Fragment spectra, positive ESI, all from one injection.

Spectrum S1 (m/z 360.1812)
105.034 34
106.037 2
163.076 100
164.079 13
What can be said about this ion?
[M+NH4]+ of C20H22O5; best candidate, uncertain: Di(propylene glycol) dibenzoate, CC(COCC(C)OC(=O)c1ccccc1)OC(=O)c1ccccc1. Elutes at 179 s.
Possible structures for C20H22O5 [M+NH4]+ (probability): Di(propylene glycol) dibenzoate, CC(COCC(C)OC(=O)c1ccccc1)OC(=O)c1ccccc1, p=0.63 | 2-(2-benzoyloxypropoxy)propyl benzoate, CC(COC(=O)c1ccccc1)OCC(C)OC(=O)c1ccccc1, p=0.14 | 2-(1-benzoyloxypropan-2-yloxy)propyl benzoate, CC(COC(=O)c1ccccc1)OC(C)COC(=O)c1ccccc1, p=0.06 | 3-(3-benzoyloxypropoxy)propyl benzoate, O=C(OCCCOCCCOC(=O)c1ccccc1)c1ccccc1, p=0.04 | something else, p=0.13
Fragment ions: 105.034 C7H5O+ | 163.076 C10H11O2+

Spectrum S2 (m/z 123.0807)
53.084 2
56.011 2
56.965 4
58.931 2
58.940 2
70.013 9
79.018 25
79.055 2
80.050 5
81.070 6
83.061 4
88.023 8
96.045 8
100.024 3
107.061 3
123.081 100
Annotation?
Ion C8H11O+, likely [M+H]+ of C8H10O; structure open. Elutes at 186 s.

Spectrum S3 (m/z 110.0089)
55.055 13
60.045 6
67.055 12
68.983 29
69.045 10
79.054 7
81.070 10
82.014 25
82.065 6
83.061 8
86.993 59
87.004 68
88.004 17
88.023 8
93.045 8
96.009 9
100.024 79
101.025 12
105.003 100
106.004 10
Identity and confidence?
Reads as magnesium adduct ion (MgC3H4NO2+). Elutes at 189 s.

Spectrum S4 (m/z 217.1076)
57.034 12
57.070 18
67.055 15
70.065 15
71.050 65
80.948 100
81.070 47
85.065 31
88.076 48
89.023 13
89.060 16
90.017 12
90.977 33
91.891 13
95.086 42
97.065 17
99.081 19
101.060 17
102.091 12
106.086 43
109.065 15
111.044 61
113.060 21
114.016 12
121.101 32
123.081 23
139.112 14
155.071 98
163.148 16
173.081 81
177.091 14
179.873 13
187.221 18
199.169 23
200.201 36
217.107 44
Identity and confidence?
Losses from the precursor: C5H8O4 to 85.065, C6H10O4 to 71.050. Low-mass fragments fit 106.086 C4H12NO2+, 95.086 C7H11+, 89.060 C4H9O2+, 89.023 C3H5O3+, 88.076 C4H10NO+, 81.070 C6H9+, 70.065 C4H8N+, 67.055 C5H7+, 57.070 C4H9+, 57.034 C3H5O+. Commonly read as 89.060 (polyethylene glycol unit), 70.065 (proline immonium), though other structures fit. Elutes at 174 s.

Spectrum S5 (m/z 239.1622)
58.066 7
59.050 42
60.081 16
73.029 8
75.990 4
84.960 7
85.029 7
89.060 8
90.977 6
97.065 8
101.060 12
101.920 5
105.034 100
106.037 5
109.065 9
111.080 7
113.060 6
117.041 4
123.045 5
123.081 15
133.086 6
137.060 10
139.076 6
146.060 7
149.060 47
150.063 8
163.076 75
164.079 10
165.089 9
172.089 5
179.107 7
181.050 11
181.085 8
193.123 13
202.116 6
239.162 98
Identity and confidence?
Tentative composition C12H24NaO3+. The call may need more than this one scan. Elutes at 182 s.

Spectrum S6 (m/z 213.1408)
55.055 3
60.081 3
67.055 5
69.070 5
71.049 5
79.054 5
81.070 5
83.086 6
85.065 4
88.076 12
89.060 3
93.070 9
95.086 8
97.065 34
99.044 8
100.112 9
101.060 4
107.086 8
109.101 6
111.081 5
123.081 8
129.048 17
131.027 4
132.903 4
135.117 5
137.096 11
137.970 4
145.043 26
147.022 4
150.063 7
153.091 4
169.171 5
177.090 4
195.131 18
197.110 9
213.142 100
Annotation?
Losses from the precursor: H2O to 195.131. Low-mass fragments fit 135.117 C10H15+, 109.101 C8H13+, 107.086 C8H11+, 100.112 C6H14N+, 95.086 C7H11+, 93.070 C7H9+, 83.086 C6H11+, 81.070 C6H9+, 79.054 C6H7+, 69.070 C5H9+, 67.055 C5H7+, 60.081 C3H10N+, 55.055 C4H7+. Elutes at 181 s.

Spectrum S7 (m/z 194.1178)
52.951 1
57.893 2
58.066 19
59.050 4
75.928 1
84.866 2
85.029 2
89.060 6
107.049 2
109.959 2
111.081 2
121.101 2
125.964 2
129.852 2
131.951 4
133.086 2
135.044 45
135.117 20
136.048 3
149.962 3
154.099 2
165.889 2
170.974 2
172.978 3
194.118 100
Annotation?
Tentative composition C11H16NO2+. Elutes at 178 s.
Possible structures for C11H16NO2 [M]+ (probability): (3-carboxyphenyl)methyl-trimethylazanium, C[N+](C)(C)Cc1cccc(C(=O)O)c1, p=0.36 | (4-carboxyphenyl)methyl-trimethylazanium, C[N+](C)(C)Cc1ccc(C(=O)O)cc1, p=0.05 | something else, p=0.59
Fragment ions: 58.066 C3H8N+ | 59.050 C3H7O+ | 107.049 C7H7O+ | 111.081 C7H11O+ | 121.101 C9H13+ | 135.044 C8H7O2+ | 135.117 C10H15+ | 194.118 C11H16NO2+ (precursor)

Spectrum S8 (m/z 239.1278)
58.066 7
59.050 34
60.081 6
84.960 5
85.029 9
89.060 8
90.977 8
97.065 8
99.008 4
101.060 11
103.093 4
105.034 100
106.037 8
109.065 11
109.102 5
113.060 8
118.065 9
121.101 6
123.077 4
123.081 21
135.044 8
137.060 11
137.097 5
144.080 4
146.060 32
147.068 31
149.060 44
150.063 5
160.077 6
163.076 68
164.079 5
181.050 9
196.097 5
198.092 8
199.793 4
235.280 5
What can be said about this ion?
Tentative formulas, best first: C13H19O4+, score 0.20. Low-mass fragments fit 121.101 C9H13+, 118.065 C8H8N+, 109.102 C8H13+, 89.060 C4H9O2+, 85.029 C4H5O2+, 60.081 C3H10N+, 59.050 C3H7O+, 58.066 C3H8N+. Elutes at 185 s.

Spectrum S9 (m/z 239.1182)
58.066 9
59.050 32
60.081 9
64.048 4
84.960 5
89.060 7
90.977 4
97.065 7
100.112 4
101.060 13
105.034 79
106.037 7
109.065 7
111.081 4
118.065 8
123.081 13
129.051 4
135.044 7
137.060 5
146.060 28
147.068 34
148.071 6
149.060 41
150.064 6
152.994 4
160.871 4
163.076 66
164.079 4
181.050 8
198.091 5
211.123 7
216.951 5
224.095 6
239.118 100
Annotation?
Tentative composition C15H15N2O+. The call may need more than this one scan. Elutes at 186 s.
Fragment ions: 58.066 C3H8N+ | 59.050 C3H7O+ | 97.065 C6H9O+ | 105.034 C7H5O+ | 109.065 C7H9O+ | 111.081 C7H11O+ | 118.065 C8H8N+ | 123.081 C8H11O+ | 146.060 C9H8NO+ | 147.068 C9H9NO+• | 198.091 C13H12NO+ | 211.123 C14H15N2+ | 239.118 C15H15N2O+ (precursor)

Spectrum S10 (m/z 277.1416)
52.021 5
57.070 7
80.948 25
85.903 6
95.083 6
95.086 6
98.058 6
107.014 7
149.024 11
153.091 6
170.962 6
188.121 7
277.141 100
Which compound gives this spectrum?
The ion is C14H22NaO4+. Another ion of the same compound would help confirm this. Elutes at 173 s.

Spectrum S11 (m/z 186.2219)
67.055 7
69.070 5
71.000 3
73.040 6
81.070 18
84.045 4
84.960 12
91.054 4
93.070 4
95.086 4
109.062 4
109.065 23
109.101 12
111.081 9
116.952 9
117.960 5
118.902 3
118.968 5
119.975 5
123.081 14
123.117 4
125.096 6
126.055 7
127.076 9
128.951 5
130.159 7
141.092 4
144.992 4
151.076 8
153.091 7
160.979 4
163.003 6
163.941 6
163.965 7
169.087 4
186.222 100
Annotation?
Tentative composition C12H28N+. Elutes at 181 s.

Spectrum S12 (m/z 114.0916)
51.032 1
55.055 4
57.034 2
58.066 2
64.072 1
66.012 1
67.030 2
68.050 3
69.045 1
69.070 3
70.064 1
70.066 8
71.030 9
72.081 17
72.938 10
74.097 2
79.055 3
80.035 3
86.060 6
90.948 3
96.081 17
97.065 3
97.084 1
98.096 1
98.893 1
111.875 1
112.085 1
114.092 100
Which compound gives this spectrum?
Ion C6H12NO+, likely [M+H]+ of C6H11NO; structure open. Elutes at 186 s.
Possible structures for C6H11NO [M+H]+ (probability): 3-iminohexan-2-one, CCCC(=N)C(C)=O, p=0.08 | 2-Acetylpyrrolidine, CC(=O)C1CCCN1, p=0.05 | 5-iminohexan-2-one, CC(=N)CCC(C)=O, p=0.03 | something else, p=0.84
Fragment ions: 55.055 C4H7+ | 57.034 C3H5O+ | 58.066 C3H8N+ | 68.050 C4H6N+ | 69.070 C5H9+ | 70.066 C4H8N+ | 72.081 C4H10N+ | 79.055 C6H7+ | 86.060 C4H8NO+ | 96.081 C6H10N+ | 97.065 C6H9O+ | 114.092 C6H12NO+ (precursor)

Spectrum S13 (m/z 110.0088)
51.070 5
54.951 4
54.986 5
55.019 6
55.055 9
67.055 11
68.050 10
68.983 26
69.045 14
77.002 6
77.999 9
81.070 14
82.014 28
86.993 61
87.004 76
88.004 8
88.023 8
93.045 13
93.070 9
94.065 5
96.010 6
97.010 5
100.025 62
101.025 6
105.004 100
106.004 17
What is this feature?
Reads as magnesium adduct ion (MgC3H4NO2+). Elutes at 169 s.

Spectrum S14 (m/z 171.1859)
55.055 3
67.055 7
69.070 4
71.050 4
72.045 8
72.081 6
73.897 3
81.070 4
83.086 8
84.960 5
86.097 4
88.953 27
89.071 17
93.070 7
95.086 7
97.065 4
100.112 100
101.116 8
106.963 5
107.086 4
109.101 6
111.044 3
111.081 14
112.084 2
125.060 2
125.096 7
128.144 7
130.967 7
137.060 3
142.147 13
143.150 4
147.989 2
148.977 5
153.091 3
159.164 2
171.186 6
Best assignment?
Ion C10H23N2+, likely [M+H]+ of C10H22N2; structure open. Elutes at 181 s.
Fragment ions: 67.055 C5H7+ | 72.081 C4H10N+ | 83.086 C6H11+ | 93.070 C7H9+ | 100.112 C6H14N+ | 128.144 C8H18N+ | 171.186 C10H23N2+ (precursor)

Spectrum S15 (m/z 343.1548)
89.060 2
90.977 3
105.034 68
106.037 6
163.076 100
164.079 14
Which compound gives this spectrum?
Ion C20H23O5+, likely [M+H]+ of C20H22O5; structure open. A better scan would help confirm this. Elutes at 184 s.
Possible structures for C20H22O5 [M+H]+ (probability): Di(propylene glycol) dibenzoate, CC(COCC(C)OC(=O)c1ccccc1)OC(=O)c1ccccc1, p=0.30 | 2-(2-benzoyloxypropoxy)propyl benzoate, CC(COC(=O)c1ccccc1)OCC(C)OC(=O)c1ccccc1, p=0.17 | 3-(3-benzoyloxypropoxy)propyl benzoate, O=C(OCCCOCCCOC(=O)c1ccccc1)c1ccccc1, p=0.08 | 2-(1-benzoyloxypropan-2-yloxy)propyl benzoate, CC(COC(=O)c1ccccc1)OC(C)COC(=O)c1ccccc1, p=0.04 | 1-(1-benzoyloxypropoxy)propyl benzoate, CCC(OC(=O)c1ccccc1)OC(CC)OC(=O)c1ccccc1, p=0.03 | something else, p=0.38
Fragment ions: 105.034 C7H5O+ | 163.076 C10H11O2+

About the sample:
Instrument: Q Exactive
Study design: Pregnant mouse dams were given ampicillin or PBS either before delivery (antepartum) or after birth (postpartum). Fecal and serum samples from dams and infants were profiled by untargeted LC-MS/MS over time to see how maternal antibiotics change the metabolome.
Method: C18 positive mode DDA Q Exactive
Run type: blank
Data set: Maternal Infant Mouse Antibiotics
